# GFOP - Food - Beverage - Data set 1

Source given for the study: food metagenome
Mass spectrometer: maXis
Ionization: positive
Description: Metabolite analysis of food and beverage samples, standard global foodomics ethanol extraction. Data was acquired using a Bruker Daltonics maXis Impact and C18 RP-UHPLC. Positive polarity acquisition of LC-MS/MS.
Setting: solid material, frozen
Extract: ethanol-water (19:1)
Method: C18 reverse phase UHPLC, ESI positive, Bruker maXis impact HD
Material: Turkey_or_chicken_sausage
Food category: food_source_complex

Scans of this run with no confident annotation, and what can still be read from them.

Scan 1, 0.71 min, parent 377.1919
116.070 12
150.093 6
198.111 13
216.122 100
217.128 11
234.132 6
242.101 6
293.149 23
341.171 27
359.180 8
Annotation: Ion formula C16H29N2O8+; adduct and structure open. A better scan would help confirm this.

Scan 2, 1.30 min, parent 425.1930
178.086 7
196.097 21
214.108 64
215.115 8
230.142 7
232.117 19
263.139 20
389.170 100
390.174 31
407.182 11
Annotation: Likely formula C20H28N2O8 ([M+H]+, ion C20H29N2O8+).

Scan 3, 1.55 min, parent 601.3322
115.088 5 C5H11N2O+
183.150 11 C10H19N2O+
211.143 6
219.132 6
286.152 31 C11H20N5O4+
316.187 7 C14H26N3O5+
317.196 5 C16H29O6+
468.296 9
514.298 6 C22H40N7O7+
601.329 100 precursor
Annotation: Likely formula C25H44N8O9 ([M+H]+, ion C25H45N8O9+). Class: Polypeptides. A better scan would help confirm this. Confidence 0.90.

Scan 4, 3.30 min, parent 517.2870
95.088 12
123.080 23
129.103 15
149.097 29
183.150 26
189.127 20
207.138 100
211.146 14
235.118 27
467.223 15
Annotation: Not annotated.

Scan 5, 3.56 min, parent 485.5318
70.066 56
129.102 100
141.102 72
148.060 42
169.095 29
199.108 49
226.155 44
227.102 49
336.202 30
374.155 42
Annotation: By mass alone: 141.102 C7H13N2O+.

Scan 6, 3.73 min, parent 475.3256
70.068 5
84.082 10 C5H10N+
98.061 6 C5H8NO+
129.102 27 C6H13N2O+
169.098 6 C8H13N2O2+
199.107 8 C9H15N2O3+
226.155 10 C11H20N3O2+
227.101 5 C8H16N2NaO4+
258.150 5 C16H20NO2+
475.325 100 precursor
Annotation: Tentatively O=C1CCCCCNC(=O)CCCCCNC(=O)CCCCCNC(=O)CCCCCN1 (C24H44N4O4, [M+Na]+). This ion alone may not settle the call. Confidence 0.51.

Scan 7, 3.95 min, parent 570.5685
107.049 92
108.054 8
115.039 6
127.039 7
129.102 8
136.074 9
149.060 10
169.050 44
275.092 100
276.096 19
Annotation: By mass alone: 169.050 C8H9O4+, 115.039 C5H7O3+, 107.049 C7H7O+.

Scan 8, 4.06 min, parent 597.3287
129.104 4
177.055 10 C10H9O3+
234.112 11 C13H16NO3+
301.070 100
302.072 16
303.080 3
333.182 7 C18H25N2O4+
347.196 5 C19H27N2O4+
421.285 6 C27H37N2O2+
597.330 13 precursor
Annotation: Likely formula C32H44N4O7 ([M+H]+, ion C32H45N4O7+). A better scan would help confirm this. Confidence 0.91.
Candidates for C32H44N4O7 [M+H]+, with the chance of each: COc1cc(C=CC(=O)NCCCNCCCCN(CCCNC(C)=O)C(=O)C=Cc2ccc(O)c(OC)c2)ccc1O (in silico) 0.06; COc1cc(C=CC(=O)NCCCNCCCCN(CCCNC(=O)C=Cc2ccc(O)c(OC)c2)C(C)=O)ccc1O (in silico) 0.04; other 0.90

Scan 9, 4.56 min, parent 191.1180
107.061 4
118.067 4
135.043 5
135.093 14 C8H11N2+
163.087 100 C9H11N2O+
164.091 7
191.116 13
Annotation: Likely formula C11H14N2O ([M+H]+, ion C11H15N2O+). Confidence 0.87.

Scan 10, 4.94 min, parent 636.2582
145.061 21 C5H9N2O3+
162.023 22 C5H8NO3S+
177.033 89
179.049 87
233.059 25
283.169 93
284.173 22
308.091 100 C10H18N3O6S+
561.227 37 C28H37N2O8S+
636.259 65 precursor
Annotation: Tentative composition C30H42N3O10S+. Class: Carboxylic acids and derivatives. Confidence 0.69.

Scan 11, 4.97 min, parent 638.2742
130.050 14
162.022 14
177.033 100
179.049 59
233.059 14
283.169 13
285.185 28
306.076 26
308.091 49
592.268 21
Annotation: Precursor loses CH2O2 to 592.268. By mass alone: 130.050 C5H8NO3+.

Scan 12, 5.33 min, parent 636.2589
130.051 20 C5H8NO3+
145.061 20 C5H9N2O3+
177.033 39
179.050 54
233.060 17
283.169 100
308.091 35 C10H18N3O6S+
317.159 33
561.229 41 C28H37N2O8S+
636.259 48 precursor
Annotation: Tentative composition C30H42N3O10S+. Class: Carboxylic acids and derivatives. Confidence 0.69.

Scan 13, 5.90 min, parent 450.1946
240.032 14 C10H10NO4S+
266.048 47 C12H12NO4S+
280.062 30
290.121 51 C16H20NO2S+
292.062 29
316.138 11 C18H22NO2S+
336.126 25 C17H22NO4S+
362.141 100
363.145 18
408.147 43 C20H26NO6S+
Annotation: Tentative composition C23H32NO6S+. Confidence 0.75.

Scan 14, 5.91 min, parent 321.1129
115.053 13
135.045 99 C8H7O2+
143.050 15 C10H7O+
149.061 31 C9H9O2+
161.060 19 C10H9O2+
171.044 17 C11H7O2+
173.059 23 C11H9O2+
201.054 100 C12H9O3+
274.144 51
306.079 23
Annotation: Ion formula C20H17O4+; adduct and structure open. A better scan would help confirm this. Confidence 0.96.

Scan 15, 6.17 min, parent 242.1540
112.079 5
115.054 7 C9H7+
128.063 38
129.069 56 C10H9+
150.091 6
151.098 18
155.060 9
157.065 100 C11H9O+
158.070 12
242.155 22 precursor
Annotation: Ion formula C16H20NO+; adduct and structure open. Class: Piperidines. A better scan would help confirm this. Confidence 0.95.
